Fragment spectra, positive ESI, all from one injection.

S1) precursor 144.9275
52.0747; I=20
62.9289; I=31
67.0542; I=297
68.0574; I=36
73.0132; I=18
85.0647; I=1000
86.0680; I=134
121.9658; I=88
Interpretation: Not annotated. RT = 3.1 min

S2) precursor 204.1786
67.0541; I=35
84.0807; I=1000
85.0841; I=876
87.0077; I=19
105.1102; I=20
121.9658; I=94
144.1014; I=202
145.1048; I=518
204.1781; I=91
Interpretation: Precursor loses C3H9N to 145.1048. RT = 3.7 min

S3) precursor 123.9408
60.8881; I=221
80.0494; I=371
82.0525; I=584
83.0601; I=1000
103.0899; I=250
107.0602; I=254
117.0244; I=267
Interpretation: No confident match or formula. RT = 3.9 min

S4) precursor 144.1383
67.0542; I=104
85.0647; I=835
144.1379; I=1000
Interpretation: Precursor loses C3H9N to 85.0647. Main product ions: 85.0647 C5H9O+, 67.0542 C5H7+. Ion formula C8H18NO+; adduct and structure open. RT = 4.1 min

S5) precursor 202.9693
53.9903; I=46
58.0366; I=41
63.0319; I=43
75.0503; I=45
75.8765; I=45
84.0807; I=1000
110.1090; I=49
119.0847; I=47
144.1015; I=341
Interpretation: Unassigned. RT = 4.2 min

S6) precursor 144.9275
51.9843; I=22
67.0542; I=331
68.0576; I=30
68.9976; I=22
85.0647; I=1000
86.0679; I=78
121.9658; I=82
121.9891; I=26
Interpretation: No annotation. RT = 4.5 min

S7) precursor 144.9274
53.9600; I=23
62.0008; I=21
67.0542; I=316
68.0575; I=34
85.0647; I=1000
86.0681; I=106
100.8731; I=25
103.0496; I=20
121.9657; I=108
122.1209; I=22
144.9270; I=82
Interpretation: Unassigned. RT = 5.6 min

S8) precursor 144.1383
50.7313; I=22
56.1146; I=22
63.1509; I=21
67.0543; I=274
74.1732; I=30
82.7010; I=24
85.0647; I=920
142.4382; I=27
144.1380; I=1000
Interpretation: Precursor loses C3H9N to 85.0647. Assigned ions: 85.0647 C5H9O+, 67.0543 C5H7+. Ion formula C8H18NO+; adduct and structure open. RT = 6.0 min

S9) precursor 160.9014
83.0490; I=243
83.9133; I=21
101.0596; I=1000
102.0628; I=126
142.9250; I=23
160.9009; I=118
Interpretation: Unassigned. RT = 6.8 min

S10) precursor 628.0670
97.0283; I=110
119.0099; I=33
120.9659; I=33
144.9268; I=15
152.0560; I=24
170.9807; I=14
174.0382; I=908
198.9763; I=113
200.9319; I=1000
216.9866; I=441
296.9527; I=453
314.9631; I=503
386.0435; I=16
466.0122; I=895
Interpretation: Main product ions: 198.9763 C5H5NaO5P+, 97.0283 C5H5O2+. Ion formula C16H25N5NaO16P2+; adduct and structure open. RT = 7.3 min

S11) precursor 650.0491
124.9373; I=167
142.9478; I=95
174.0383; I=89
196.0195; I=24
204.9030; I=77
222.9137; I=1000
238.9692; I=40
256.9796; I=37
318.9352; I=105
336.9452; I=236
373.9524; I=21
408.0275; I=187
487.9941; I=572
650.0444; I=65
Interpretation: Likely inorganic or metal-containing ion. RT = 7.3 min

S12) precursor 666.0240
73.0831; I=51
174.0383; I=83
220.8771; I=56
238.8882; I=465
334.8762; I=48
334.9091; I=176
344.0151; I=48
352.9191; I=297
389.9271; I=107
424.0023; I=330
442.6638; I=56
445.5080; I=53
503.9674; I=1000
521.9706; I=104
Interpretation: Likely inorganic or metal-containing ion. RT = 7.4 min

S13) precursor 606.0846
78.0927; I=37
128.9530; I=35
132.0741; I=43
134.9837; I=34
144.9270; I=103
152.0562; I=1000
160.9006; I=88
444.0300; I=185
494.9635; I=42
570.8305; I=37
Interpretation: Tentatively Guanosine diphosphate mannose, Nc1nc2c(ncn2C2OC(COP(=O)(O)OP(=O)(O)OC3OC(CO)C(O)C(O)C3O)C(O)C2O)c(=O)[nH]1 or a related isomer (C16H25N5O16P2, [M+H]+). Likely class: Purine nucleotides. RT = 7.5 min.
Possible structures for C16H25N5O16P2 [M+H]+ (probability): Guanosine diphosphate mannose, Nc1nc2c(ncn2C2OC(COP(=O)(O)OP(=O)(O)OC3OC(CO)C(O)C(O)C3O)C(O)C2O)c(=O)[nH]1: 66% | N=c1nc(O)c2ncn(C3OC(COP(=O)(O)OP(=O)(O)OC4(CO)OCC(O)C(O)C4O)C(O)C3O)c2[nH]1: 4% | something else: 30%

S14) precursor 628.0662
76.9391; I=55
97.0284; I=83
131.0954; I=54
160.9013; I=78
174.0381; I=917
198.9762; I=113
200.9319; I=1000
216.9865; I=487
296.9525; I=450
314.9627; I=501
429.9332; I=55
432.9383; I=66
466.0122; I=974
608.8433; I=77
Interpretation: Precursor loses C6H10O5 to 466.0122. Ion formula C16H25N5NaO16P2+; adduct and structure open. Likely class: Purine nucleotides. RT = 7.7 min

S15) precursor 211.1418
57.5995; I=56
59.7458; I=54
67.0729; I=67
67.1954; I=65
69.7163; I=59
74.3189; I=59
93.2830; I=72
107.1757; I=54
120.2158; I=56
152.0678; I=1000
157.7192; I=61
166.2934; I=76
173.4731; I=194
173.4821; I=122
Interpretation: Precursor loses C3H9N to 152.0678. C9H20N2O2, seen as [M+Na]+; assigned to Nepsilon,nepsilon,nepsilon-trimethyllysine, C[N+](C)(C)CCCCC(N)C(=O)[O-]. Likely class: Carboxylic acids and derivatives. Another ion of the same compound would help confirm this. RT = 8.8 min

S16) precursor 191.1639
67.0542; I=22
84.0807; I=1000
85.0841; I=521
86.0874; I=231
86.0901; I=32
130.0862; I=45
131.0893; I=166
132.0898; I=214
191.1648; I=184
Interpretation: Precursor loses C3H9N to 132.0898. RT = 8.8 min

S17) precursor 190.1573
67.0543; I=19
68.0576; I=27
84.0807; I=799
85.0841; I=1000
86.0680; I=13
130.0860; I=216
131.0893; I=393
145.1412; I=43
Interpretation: Fragments with one fitting formula: 84.0807 C5H10N+. Possible markers: 84.0807 (lysine or pipecolate immonium). RT = 8.8 min

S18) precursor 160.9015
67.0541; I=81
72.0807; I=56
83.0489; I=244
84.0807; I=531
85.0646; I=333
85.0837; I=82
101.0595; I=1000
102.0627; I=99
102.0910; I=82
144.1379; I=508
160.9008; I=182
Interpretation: Unknown. RT = 8.8 min

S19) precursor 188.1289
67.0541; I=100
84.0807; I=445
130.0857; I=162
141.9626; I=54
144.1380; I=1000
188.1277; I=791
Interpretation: Precursor loses CO2 to 144.1380. Fragments with one fitting formula: 144.1380 C8H18NO+, 84.0807 C5H10N+, 67.0541 C5H7+. Possible markers: 84.0807 (lysine or pipecolate immonium). RT = 8.8 min

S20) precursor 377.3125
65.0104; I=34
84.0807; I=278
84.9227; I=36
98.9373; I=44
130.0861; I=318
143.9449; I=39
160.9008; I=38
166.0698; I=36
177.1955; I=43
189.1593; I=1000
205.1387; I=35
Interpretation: Peaks explained: 189.1593 C9H21N2O2+, 130.0861 C6H12NO2+. Best ion formula, uncertain: C18H41N4O4+. RT = 8.8 min

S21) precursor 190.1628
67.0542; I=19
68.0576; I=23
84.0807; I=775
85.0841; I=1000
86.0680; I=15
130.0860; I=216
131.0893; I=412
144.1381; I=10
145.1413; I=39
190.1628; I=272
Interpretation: Precursor loses C3H9N to 131.0893. Ion formula C9H21N2O2+; adduct and structure open. The selected precursor is its M+1 isotope peak. RT = 8.8 min

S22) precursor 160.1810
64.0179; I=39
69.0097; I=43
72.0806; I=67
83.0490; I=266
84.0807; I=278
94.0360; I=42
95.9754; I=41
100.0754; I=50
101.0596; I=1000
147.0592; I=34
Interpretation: Fragments with one fitting formula: 72.0806 C4H10N+. RT = 8.8 min

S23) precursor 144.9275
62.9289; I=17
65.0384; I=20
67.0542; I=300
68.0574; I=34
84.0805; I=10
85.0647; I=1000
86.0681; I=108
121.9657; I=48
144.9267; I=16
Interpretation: Unknown. RT = 8.9 min

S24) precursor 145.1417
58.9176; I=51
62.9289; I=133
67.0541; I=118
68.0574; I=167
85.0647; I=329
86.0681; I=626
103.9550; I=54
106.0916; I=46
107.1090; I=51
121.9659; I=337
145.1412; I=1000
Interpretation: Precursor loses C3H9N to 86.0681. RT = 9.0 min

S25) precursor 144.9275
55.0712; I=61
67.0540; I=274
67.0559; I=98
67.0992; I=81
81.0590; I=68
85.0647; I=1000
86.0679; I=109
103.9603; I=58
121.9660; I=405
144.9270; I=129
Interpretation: No annotation. RT = 9.4 min

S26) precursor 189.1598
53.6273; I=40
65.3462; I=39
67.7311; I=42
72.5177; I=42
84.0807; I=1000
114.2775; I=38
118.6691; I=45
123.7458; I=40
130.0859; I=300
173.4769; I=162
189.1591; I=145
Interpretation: Precursor loses C3H9N to 130.0859. Ion formula C9H21N2O2+; adduct and structure open. RT = 11.4 min

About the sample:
Acquired on: Thermo Fusion
This injection: run type: standard; material: metabolite standards; method: positive ion mode
Project: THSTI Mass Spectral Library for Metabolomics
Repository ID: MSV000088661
